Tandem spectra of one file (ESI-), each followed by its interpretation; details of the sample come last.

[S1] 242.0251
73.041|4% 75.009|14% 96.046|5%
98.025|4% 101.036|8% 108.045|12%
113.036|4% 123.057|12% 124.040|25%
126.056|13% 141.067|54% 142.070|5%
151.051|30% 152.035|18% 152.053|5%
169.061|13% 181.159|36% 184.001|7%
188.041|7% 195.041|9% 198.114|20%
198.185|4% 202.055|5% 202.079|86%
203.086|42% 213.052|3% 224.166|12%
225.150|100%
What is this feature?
Small ions: 126.056 C6H8NO2-, 124.040 C6H6NO2-, 108.045 C6H6NO-, 101.036 C3H5N2O2-, 75.009 C2H3O3-. No confident formula. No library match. The spectrum may be mixed. Eluted at 2.7 min. CE 30.

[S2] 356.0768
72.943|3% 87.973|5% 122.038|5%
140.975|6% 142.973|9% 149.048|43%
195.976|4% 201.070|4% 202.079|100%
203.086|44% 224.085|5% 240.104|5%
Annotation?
No confident formula. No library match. Eluted at 2.8 min. CE 30.

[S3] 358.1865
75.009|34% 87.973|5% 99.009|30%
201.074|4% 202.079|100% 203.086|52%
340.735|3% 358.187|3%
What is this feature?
Small ions: 99.009 C4H3O3-, 75.009 C2H3O3-. Ranked ion formulas (unconfirmed): C17H28NO7-, score 0.22. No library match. The spectrum may be mixed. Eluted at 2.7 min. CE 30.

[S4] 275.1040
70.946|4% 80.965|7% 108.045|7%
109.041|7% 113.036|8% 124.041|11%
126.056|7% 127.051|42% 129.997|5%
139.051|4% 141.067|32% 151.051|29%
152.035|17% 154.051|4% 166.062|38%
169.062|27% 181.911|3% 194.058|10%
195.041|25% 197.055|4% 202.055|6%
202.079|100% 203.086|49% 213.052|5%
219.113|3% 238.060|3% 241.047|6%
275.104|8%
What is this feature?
Small ions: 169.062 C7H9N2O3-, 141.067 C6H9N2O2-, 127.051 C5H7N2O2-, 126.056 C6H8NO2-, 124.041 C6H6NO2-, 113.036 C4H5N2O2-, 109.041 C5H5N2O-, 108.045 C6H6NO-. No confident formula. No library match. The spectrum may be mixed. Eluted at 2.6 min. CE 30.

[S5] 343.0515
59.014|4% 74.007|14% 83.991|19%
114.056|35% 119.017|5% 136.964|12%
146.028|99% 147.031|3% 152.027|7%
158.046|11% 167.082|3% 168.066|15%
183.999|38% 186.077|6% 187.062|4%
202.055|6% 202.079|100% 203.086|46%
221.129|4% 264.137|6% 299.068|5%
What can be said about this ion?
Small ions: 114.056 C5H8NO2-. No confident formula. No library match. Eluted at 2.7 min. CE 30.

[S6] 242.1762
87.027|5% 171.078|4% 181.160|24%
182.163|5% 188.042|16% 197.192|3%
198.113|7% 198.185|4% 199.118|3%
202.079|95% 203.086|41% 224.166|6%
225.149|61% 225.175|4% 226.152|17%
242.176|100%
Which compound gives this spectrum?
Ion C13H24NO3-, likely [M-H]- of C13H25NO3; structure open. Eluted at 2.7 min. CE 30.

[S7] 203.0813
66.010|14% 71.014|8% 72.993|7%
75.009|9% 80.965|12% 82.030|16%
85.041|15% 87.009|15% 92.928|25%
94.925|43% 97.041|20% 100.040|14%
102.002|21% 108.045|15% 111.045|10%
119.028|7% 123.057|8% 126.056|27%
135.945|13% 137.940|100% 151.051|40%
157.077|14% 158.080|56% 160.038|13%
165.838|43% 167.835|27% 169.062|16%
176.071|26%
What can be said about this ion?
Small ions: 157.077 C10H9N2-, 126.056 C6H8NO2-, 111.045 C6H7O2-, 108.045 C6H6NO-, 100.040 C4H6NO2-, 97.041 C4H5N2O-, 85.041 C3H5N2O-, 82.030 C4H4NO-, 71.014 C3H3O2-. No confident formula. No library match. The spectrum may be mixed. Eluted at 2.8 min. CE 30.

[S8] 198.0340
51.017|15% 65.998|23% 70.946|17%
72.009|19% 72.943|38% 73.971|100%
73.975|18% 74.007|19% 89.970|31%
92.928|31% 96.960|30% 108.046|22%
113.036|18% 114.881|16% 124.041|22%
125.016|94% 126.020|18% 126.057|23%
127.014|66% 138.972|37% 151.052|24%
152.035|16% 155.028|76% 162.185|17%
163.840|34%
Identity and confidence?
Mass differences fit HNCO to 155.028. Small ions: 113.036 C4H5N2O2-, 108.046 C6H6NO-, 72.009 C2H2NO2-. No confident formula. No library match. The spectrum may be mixed. Eluted at 2.8 min. CE 30.

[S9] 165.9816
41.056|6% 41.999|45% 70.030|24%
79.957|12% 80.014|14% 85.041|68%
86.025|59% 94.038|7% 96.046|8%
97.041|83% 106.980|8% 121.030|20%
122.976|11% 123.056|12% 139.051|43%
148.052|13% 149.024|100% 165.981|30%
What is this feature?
Composition C3H4NO5S-; not identified further. This ion alone may not settle the call. The spectrum may be mixed. Eluted at 2.6 min. CE 30.

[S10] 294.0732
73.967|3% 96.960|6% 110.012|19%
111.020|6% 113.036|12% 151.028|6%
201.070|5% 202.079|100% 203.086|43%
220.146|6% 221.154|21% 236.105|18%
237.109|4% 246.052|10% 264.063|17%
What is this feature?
Mass differences fit CH2O to 264.063. Small ions: 113.036 C4H5N2O2-. No confident formula. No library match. Eluted at 2.8 min. CE 30.

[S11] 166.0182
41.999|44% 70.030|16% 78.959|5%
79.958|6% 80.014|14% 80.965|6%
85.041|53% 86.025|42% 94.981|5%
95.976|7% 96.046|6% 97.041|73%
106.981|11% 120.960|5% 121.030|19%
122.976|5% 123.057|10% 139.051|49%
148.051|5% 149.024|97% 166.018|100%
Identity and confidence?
Ion formula probably C4H8NO4S-. Some main peaks are unassigned, so the spectrum may be mixed. The spectrum may be mixed. Eluted at 2.6 min. CE 30.

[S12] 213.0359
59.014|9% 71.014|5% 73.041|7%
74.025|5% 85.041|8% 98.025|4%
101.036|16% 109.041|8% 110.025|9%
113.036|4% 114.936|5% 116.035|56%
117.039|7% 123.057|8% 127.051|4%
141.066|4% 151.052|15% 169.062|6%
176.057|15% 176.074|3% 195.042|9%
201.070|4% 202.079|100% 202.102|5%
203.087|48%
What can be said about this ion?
Small ions: 123.057 C6H7N2O-, 110.025 C5H4NO2-, 109.041 C5H5N2O-, 85.041 C3H5N2O-, 74.025 C2H4NO2-, 73.041 C2H5N2O-, 59.014 C2H3O2-. No confident formula. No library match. The spectrum may be mixed. Eluted at 2.6 min. CE 30.

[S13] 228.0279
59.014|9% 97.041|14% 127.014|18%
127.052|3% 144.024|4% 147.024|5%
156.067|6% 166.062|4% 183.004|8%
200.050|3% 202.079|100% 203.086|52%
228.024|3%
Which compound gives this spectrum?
Small ions: 97.041 C4H5N2O-, 59.014 C2H3O2-. No confident formula. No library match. The spectrum may be mixed. Eluted at 2.8 min. CE 30.

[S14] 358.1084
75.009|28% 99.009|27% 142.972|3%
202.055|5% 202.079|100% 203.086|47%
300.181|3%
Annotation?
Ranked ion formulas (unconfirmed): C22H16NO4-, score 0.90. Top candidate: [M-H]- of C22H17NO4. If C22H16NO4-: peaks explained: 99.009 C4H3O3-, 75.009 C2H3O3-. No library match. The spectrum may be mixed. Eluted at 2.8 min. CE 30.

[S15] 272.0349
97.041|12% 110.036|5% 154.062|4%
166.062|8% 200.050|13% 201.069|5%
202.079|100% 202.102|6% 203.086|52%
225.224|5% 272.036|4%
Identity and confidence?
Small ions: 110.036 C4H4N3O-, 97.041 C4H5N2O-. No confident formula. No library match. Eluted at 2.7 min. CE 30.

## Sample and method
Acquired on: Thermo Orbitrap Exploris 120
Run type: pooled QC
Sample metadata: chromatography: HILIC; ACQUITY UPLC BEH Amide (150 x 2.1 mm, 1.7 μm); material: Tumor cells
Title: Comparative Untargeted Metabolomics of TIGAR-Knockout and Control HT29 CL.16E Cells
